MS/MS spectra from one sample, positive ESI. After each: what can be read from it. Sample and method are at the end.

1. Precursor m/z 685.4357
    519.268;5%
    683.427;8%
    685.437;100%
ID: Composition C42H63NaO4P+; not identified further. Another ion of the same compound would help confirm this. Retention time: 688 s.

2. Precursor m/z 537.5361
    281.295;18% C18H37N2+
    282.280;100% C18H36NO+
    283.283;22%
    299.305;19% C18H39N2O+
    300.309;5%
    537.536;2% C34H69N2O2+ precursor
ID: Tentatively N-[2-(hexadecanoylamino)ethyl]hexadecanamide, CCCCCCCCCCCCCCCC(=O)NCCNC(=O)CCCCCCCCCCCCCCC or a related isomer (C34H68N2O2, [M+H]+). Confidence 0.68. Retention time: 694 s.
Chance of each structure for C34H68N2O2 [M+H]+: N-[2-(hexadecanoylamino)ethyl]hexadecanamide, CCCCCCCCCCCCCCCC(=O)NCCNC(=O)CCCCCCCCCCCCCCC 0.68; other 0.32

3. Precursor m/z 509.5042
    109.099;2%
    225.231;3%
    226.215;19%
    227.219;3%
    243.247;2%
    253.265;17% C16H33N2+
    254.247;100% C16H32NO+
    255.251;25%
    256.259;2%
    271.274;21% C16H35N2O+
    272.277;3%
    281.294;17% C18H37N2+
    282.280;97% C18H36NO+
    283.282;17%
    299.304;17%
    300.302;4%
    309.327;4% C20H41N2+
    310.314;9%
    311.314;3%
    316.799;3%
    318.798;4%
    341.176;2%
    363.787;2%
    408.794;3%
    426.787;2%
    427.337;3%
    507.339;4%
    509.506;5% C32H65N2O2+ precursor
ID: Tentatively N-[2-(tetradecanoylamino)ethyl]hexadecanamide, CCCCCCCCCCCCCCCC(=O)NCCNC(=O)CCCCCCCCCCCCC or a related isomer (C32H64N2O2, [M+H]+). Likely class: Fatty Acyls. Confidence 0.50. Retention time: 642 s.
Chance of each structure for C32H64N2O2 [M+H]+: N-[2-(tetradecanoylamino)ethyl]hexadecanamide, CCCCCCCCCCCCCCCC(=O)NCCNC(=O)CCCCCCCCCCCCC 0.50; other 0.50

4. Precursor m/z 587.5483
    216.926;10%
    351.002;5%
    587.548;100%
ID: Reads as inorganic or metal-containing ion. This scan alone may not settle the call. Confidence 0.78. Retention time: 699 s.

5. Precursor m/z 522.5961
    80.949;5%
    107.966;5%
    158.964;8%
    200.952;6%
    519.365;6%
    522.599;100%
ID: Reads as inorganic or metal-containing ion. Confidence 0.65. Retention time: 723 s.

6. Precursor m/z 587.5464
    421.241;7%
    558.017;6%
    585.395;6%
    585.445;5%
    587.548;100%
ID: Tentative composition C36H72N2NaO2+. Another ion of the same compound would help confirm this. Retention time: 664 s.

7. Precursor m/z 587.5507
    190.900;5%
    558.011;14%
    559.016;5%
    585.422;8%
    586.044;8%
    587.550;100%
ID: Composition C36H72N2NaO2+; not identified further. Another ion of the same compound would help confirm this. Retention time: 635 s.

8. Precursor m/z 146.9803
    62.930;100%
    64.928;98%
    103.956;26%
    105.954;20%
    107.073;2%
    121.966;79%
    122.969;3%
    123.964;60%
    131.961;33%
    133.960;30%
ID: Reads as inorganic or metal-containing ion. Confidence 0.80. Retention time: 729 s.

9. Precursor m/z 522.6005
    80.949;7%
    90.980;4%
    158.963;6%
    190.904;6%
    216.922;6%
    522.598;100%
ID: Reads as inorganic or metal-containing ion. Confidence 0.80. Retention time: 701 s.

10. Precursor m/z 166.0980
    83.062;12%
    96.081;5% C6H10N+ (loss of C2H2N2O)
    106.067;6%
    107.059;15%
    109.079;9%
    121.092;7%
    123.092;13% C7H11N2+ (loss of HNCO)
    124.087;100% C6H10N3+ (loss of C2H2O)
    125.084;15%
    134.097;6%
    136.111;5%
    147.090;9%
    148.087;15% C8H10N3+ (loss of H2O)
    149.070;5% C8H9N2O+ (loss of NH3)
    164.120;5%
    164.142;6%
    166.096;13% C8H12N3O+ precursor
ID: C8H12N3O+; most likely C8H11N3O as [M+H]+. No structure assigned. This scan alone may not settle the call. Confidence 0.79. Retention time: 728 s.

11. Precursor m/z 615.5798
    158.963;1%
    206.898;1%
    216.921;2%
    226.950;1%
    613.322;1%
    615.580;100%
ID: Composition C38H76N2NaO2+; not identified further. Another ion of the same compound would help confirm this. Retention time: 723 s.

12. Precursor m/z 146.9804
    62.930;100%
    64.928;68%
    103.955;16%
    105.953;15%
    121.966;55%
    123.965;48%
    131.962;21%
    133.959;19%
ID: Reads as inorganic or metal-containing ion. Confidence 0.80. Retention time: 703 s.

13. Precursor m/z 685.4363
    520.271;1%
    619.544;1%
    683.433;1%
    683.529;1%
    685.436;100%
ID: Composition C42H63NaO4P+; not identified further. Another ion of the same compound would help confirm this. Retention time: 677 s.

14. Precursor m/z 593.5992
    216.924;2%
    309.326;20% C20H41N2+
    310.310;100% C20H40NO+
    311.315;22%
    312.315;2%
    327.337;27% C20H43N2O+
    328.342;10%
    338.337;2%
    593.601;7% C38H77N2O2+ precursor
ID: [M+H]+ of C38H76N2O2; probably CCCCCCCCCCCCCCCCCC(=O)NCCNC(=O)CCCCCCCCCCCCCCCCC or a near isomer. Confidence 0.75. Retention time: 724 s.
Chance of each structure for C38H76N2O2 [M+H]+: CCCCCCCCCCCCCCCCCC(=O)NCCNC(=O)CCCCCCCCCCCCCCCCC 0.75; other 0.25

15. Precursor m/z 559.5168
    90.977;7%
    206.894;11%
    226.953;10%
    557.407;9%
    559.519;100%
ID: Reads as inorganic or metal-containing ion. Confidence 0.65. Retention time: 725 s.

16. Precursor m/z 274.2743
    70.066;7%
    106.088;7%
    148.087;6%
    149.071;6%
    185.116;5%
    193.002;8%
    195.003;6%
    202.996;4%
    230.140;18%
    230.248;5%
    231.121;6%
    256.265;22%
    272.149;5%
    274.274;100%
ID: Composition C16H36NO2+; not identified further. Retention time: 729 s.

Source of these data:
Organism or sample type: Acinonyx jubatus
Mass spectrometer: maXis
Preparation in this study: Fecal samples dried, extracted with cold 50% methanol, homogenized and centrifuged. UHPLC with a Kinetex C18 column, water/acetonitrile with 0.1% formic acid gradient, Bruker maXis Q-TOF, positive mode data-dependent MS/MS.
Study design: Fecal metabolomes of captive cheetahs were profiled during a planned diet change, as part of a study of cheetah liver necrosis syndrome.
Material: feces
Extract: 50% methanol
Treatment: beef-only diet
Method: C18 UHPLC, maXis Q-TOF, positive mode
Study: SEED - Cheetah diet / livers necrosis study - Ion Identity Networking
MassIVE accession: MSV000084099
